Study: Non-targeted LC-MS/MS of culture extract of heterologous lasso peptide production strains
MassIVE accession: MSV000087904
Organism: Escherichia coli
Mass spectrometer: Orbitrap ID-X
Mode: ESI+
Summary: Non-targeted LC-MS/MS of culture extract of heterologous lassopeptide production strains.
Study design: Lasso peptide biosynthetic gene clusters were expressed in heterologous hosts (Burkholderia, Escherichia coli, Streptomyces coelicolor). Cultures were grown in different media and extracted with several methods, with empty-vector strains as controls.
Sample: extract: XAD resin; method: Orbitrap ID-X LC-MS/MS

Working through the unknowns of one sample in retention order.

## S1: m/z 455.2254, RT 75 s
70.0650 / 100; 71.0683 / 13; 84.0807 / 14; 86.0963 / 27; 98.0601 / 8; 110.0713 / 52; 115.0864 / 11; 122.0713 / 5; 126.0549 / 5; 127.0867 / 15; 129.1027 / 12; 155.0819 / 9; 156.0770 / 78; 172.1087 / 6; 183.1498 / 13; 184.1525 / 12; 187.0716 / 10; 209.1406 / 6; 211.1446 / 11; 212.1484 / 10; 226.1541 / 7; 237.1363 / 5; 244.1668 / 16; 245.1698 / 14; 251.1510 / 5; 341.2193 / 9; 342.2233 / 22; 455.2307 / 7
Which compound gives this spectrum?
Tentative composition C19H31N6O7+. This ion alone may not settle the call.
Annotated peaks: 70.0650 = C4H8N+; 84.0807 = C5H10N+; 86.0963 = C5H12N+; 98.0601 = C5H8NO+; 110.0713 = C5H8N3+; 115.0864 = C5H11N2O+; 122.0713 = C6H8N3+; 126.0549 = C6H8NO2+; 127.0867 = C6H11N2O+; 129.1027 = C6H13N2O+; 155.0819 = C7H11N2O2+; 156.0770 = C6H10N3O2+; 172.1087 = C7H14N3O2+; 183.1498 = C10H19N2O+; 187.0716 = C7H11N2O4+; 209.1406 = C10H17N4O+; 211.1446 = C11H19N2O2+; 251.1510 = C12H19N4O2+; 341.2193 = C16H29N4O4+

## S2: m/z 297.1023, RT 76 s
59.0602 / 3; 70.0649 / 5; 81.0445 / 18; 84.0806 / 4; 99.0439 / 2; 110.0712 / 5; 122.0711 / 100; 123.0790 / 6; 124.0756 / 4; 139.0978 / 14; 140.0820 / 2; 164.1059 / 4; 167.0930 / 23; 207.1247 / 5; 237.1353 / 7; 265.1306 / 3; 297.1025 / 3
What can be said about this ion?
Tentative composition C12H17N4O3S+. This scan alone may not settle the call.
Annotated peaks: 70.0649 = C4H8N+; 81.0445 = C4H5N2+; 110.0712 = C5H8N3+; 122.0711 = C6H8N3+; 139.0978 = C6H11N4+; 167.0930 = C7H11N4O+; 207.1247 = C10H15N4O+ loss of C2H2O2S; 237.1353 = C11H17N4O2+ loss of COS; 297.1025 = C12H17N4O3S+ precursor

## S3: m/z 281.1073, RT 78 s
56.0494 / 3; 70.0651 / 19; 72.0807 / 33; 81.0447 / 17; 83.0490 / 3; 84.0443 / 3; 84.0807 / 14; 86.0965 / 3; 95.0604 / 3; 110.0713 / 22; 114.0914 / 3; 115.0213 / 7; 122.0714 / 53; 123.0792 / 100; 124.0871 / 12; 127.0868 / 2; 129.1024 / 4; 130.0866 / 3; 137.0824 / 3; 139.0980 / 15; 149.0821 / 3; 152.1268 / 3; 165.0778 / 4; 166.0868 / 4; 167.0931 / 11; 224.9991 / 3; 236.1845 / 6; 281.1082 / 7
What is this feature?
[M+H]+ of C12H16N4O2S, probably Cc1ncc(Cn2c(C)c(CCO)sc2=O)c(N)n1.
Annotated peaks: 70.0651 = C4H8N+; 72.0807 = C4H10N+; 81.0447 = C4H5N2+; 84.0807 = C5H10N+; 110.0713 = C5H8N3+ (*c1cnc(C)nc1N); 115.0213 = C5H7OS+; 122.0714 = C6H8N3+ (*Cc1cnc(C)nc1N); 123.0792 = C6H9N3+•; 124.0871 = C6H10N3+ (*Cc1cnc(C)nc1N); 129.1024 = C6H13N2O+; 139.0980 = C6H11N4+; 166.0868 = C9H12NO2+; 167.0931 = C7H11N4O+; 281.1082 = C12H17N4O2S+ precursor
Structure candidates for C12H16N4O2S [M+H]+, most likely first: Cc1ncc(Cn2c(C)c(CCO)sc2=O)c(N)n1: 73%; not listed: 27%

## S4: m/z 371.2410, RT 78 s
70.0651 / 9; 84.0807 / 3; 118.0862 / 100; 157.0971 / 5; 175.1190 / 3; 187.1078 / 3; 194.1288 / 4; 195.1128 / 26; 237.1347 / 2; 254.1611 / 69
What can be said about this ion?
Fragments with one fitting formula: 118.0862 C5H12NO2+, 70.0651 C4H8N+. No confident formula. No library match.

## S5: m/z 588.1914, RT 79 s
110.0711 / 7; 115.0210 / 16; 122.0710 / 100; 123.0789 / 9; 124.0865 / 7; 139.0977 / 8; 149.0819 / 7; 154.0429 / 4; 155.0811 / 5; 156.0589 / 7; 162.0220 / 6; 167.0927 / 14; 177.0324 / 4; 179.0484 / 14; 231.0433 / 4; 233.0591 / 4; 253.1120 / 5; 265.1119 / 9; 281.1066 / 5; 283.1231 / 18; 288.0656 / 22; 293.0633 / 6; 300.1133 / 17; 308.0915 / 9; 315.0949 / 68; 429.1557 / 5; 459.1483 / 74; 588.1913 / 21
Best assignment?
C22H34N7O8S2+; most likely C22H33N7O8S2 as [M+H]+. No structure assigned.
Annotated peaks: 110.0711 = C5H8N3+; 115.0210 = C5H7OS+; 122.0710 = C6H8N3+; 124.0865 = C6H10N3+; 139.0977 = C6H11N4+; 149.0819 = C7H9N4+; 155.0811 = C7H11N2O2+; 156.0589 = C6H10N3S+; 162.0220 = C5H8NO3S+; 167.0927 = C7H11N4O+; 253.1120 = C11H17N4OS+; 265.1119 = C12H17N4OS+; 429.1557 = C16H25N6O6S+; 459.1483 = C17H27N6O5S2+; 588.1913 = C22H34N7O8S2+ precursor
Structure candidates for C22H33N7O8S2 [M+H]+, most likely first: CC(=C(CCO)SSCC(NC(=O)CCC(N)C(=O)O)C(=O)NCC(=O)O)N(C=O)Cc1cnc(C)nc1N (in silico): 15%; not listed: 85%

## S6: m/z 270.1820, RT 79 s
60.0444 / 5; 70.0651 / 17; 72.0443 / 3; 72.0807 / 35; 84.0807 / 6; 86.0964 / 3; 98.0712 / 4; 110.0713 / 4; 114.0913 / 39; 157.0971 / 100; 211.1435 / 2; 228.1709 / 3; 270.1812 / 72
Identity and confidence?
Formula candidates: C13H24N3O3+ (97% of fragment height). Top candidate: [M+H]+ of C13H23N3O3. Assuming C13H24N3O3+: peaks explained: 157.0971 C7H13N2O2+, 114.0913 C6H12NO+, 98.0712 C4H8N3+, 84.0807 C5H10N+, 72.0807 C4H10N+, 70.0651 C4H8N+, 60.0444 C2H6NO+. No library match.

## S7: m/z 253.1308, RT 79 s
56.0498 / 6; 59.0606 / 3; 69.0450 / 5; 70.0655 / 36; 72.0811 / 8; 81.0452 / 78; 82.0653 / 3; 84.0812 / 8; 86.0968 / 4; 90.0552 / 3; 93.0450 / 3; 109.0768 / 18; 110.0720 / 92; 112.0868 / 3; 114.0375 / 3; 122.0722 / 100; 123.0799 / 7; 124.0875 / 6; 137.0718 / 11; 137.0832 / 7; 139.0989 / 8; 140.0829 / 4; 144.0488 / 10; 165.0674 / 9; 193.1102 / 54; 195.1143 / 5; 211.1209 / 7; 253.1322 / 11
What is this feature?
Tentative composition C11H17N4O3+. This ion alone may not settle the call.
Annotated peaks: 56.0498 = C3H6N+; 69.0450 = C3H5N2+; 70.0655 = C4H8N+; 72.0811 = C4H10N+; 81.0452 = C4H5N2+; 84.0812 = C5H10N+; 86.0968 = C5H12N+; 109.0768 = C6H9N2+; 110.0720 = C5H8N3+; 122.0722 = C6H8N3+; 123.0799 = C8H11O+; 124.0875 = C6H10N3+; 137.0718 = C7H9N2O+; 137.0832 = C6H9N4+; 253.1322 = C11H17N4O3+ precursor

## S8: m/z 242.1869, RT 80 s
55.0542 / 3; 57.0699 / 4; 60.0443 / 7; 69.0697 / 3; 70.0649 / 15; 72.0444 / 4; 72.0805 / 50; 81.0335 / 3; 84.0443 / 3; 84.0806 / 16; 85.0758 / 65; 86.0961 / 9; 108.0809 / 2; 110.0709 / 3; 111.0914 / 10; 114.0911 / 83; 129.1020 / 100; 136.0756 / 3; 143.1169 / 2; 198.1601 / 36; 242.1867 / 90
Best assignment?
Tentative composition C12H24N3O2+.
Annotated peaks: 57.0699 = C4H9+; 60.0443 = C2H6NO+; 70.0649 = C4H8N+; 72.0805 = C4H10N+; 84.0806 = C5H10N+; 85.0758 = C4H9N2+; 86.0961 = C5H12N+; 111.0914 = C6H11N2+; 114.0911 = C6H12NO+; 129.1020 = C6H13N2O+; 198.1601 = C10H20N3O+ loss of C2H4O; 242.1867 = C12H24N3O2+ precursor

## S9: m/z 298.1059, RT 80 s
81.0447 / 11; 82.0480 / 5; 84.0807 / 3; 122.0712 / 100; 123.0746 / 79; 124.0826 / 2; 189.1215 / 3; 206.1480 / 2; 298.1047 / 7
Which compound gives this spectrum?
Fragments with one fitting formula: 122.0712 C6H8N3+, 81.0447 C4H5N2+. Formula candidates: C13H12N7O2+ (78% of fragment height). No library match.

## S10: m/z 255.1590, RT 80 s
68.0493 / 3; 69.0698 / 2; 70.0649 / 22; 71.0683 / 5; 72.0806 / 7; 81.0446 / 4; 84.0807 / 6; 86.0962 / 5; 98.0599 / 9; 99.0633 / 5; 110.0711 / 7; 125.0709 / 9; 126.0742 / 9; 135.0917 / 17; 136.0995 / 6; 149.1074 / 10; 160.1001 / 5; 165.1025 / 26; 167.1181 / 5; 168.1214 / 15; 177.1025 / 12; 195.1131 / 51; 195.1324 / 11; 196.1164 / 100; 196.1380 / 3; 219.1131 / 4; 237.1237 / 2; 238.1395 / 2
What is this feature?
Fragments with one fitting formula: 149.1074 C9H13N2+, 135.0917 C8H11N2+, 110.0711 C5H8N3+, 84.0807 C5H10N+, 72.0806 C4H10N+, 70.0649 C4H8N+. Often a marker: 70.0649 (proline immonium); isomers are possible. No confident formula. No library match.

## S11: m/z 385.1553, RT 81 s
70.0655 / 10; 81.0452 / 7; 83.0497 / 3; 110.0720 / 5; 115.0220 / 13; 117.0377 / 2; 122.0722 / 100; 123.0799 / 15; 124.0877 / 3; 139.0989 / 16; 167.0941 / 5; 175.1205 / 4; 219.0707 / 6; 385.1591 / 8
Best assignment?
Fragments with one fitting formula: 81.0452 C4H5N2+, 70.0655 C4H8N+. No confident formula. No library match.

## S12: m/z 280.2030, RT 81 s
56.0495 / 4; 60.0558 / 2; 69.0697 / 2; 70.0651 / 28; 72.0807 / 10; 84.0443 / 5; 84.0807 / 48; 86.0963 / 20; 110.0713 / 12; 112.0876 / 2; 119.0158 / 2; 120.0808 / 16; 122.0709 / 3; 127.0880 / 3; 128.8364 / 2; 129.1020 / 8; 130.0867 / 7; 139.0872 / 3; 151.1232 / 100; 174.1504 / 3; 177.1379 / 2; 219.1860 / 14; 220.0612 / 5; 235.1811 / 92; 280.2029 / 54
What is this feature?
Tentative composition C15H26N3O2+.
Annotated peaks: 56.0495 = C3H6N+; 70.0651 = C4H8N+; 72.0807 = C4H10N+; 84.0443 = C4H6NO+; 84.0807 = C5H10N+; 86.0963 = C5H12N+; 110.0713 = C5H8N3+; 120.0808 = C8H10N+; 129.1020 = C6H13N2O+; 130.0867 = C6H12NO2+; 151.1232 = C9H15N2+; 219.1860 = C14H23N2+ loss of CH3NO2; 235.1811 = C14H23N2O+ loss of CH3NO; 280.2029 = C15H26N3O2+ precursor

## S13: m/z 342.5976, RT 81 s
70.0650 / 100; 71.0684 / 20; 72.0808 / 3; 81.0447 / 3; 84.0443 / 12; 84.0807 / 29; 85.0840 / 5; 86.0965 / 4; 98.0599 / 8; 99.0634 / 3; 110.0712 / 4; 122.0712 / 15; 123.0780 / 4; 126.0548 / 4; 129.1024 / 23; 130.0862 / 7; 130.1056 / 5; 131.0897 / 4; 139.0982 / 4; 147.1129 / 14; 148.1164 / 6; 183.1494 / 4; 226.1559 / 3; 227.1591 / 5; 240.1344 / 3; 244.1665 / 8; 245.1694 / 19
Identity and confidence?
Fragments with one fitting formula: 130.0862 C6H12NO2+, 129.1024 C6H13N2O+, 122.0712 C6H8N3+, 98.0599 C5H8NO+, 84.0807 C5H10N+, 84.0443 C4H6NO+, 70.0650 C4H8N+. Often a marker: 84.0807 (lysine or pipecolate immonium), 70.0650 (proline immonium); isomers are possible. No confident formula. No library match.

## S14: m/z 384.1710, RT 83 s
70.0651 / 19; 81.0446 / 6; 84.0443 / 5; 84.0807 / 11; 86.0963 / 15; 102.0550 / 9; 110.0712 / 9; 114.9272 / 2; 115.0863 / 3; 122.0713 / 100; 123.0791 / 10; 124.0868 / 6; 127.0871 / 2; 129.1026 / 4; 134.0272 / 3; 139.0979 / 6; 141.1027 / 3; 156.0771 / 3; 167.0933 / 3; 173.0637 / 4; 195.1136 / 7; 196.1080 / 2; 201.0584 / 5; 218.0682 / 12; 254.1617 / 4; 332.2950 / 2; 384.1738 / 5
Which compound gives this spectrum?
Fragments with one fitting formula: 139.0979 C6H11N4+, 124.0868 C6H10N3+, 122.0713 C6H8N3+, 110.0712 C5H8N3+, 102.0550 C4H8NO2+, 86.0963 C5H12N+, 84.0807 C5H10N+, 84.0443 C4H6NO+, 81.0446 C4H5N2+, 70.0651 C4H8N+. Often a marker: 86.0963 (leucine or isoleucine immonium), 70.0651 (proline immonium); isomers are possible. Formula candidates: C16H26N5O4S+ (100% of fragment height). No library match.

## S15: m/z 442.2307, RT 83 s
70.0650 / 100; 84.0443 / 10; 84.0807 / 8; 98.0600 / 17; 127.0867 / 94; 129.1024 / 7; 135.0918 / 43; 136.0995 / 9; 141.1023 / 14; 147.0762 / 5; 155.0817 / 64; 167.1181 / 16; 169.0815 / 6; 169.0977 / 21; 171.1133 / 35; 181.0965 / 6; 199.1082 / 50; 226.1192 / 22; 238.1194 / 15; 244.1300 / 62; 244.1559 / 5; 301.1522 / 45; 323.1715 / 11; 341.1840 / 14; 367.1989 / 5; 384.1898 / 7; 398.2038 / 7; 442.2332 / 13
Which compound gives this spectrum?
C19H32N5O7+; most likely C19H31N5O7 as [M+H]+. No structure assigned. This scan alone may not settle the call.
Annotated peaks: 70.0650 = C4H8N+; 84.0443 = C4H6NO+; 84.0807 = C5H10N+; 98.0600 = C5H8NO+; 127.0867 = C6H11N2O+; 129.1024 = C6H13N2O+; 135.0918 = C8H11N2+; 141.1023 = C7H13N2O+; 147.0762 = C5H11N2O3+; 155.0817 = C7H11N2O2+; 167.1181 = C9H15N2O+; 169.0815 = C4H13N2O5+; 169.0977 = C8H13N2O2+; 171.1133 = C8H15N2O2+; 181.0965 = C9H13N2O2+; 199.1082 = C9H15N2O3+; 226.1192 = C10H16N3O3+; 238.1194 = C11H16N3O3+; 244.1300 = C10H18N3O4+; 244.1559 = C13H18N5+; 301.1522 = C14H23NO6+•; 323.1715 = C15H23N4O4+; 367.1989 = C17H27N4O5+ loss of C2H5NO2; 398.2038 = C17H28N5O6+ loss of C2H4O; 442.2332 = C19H32N5O7+ precursor
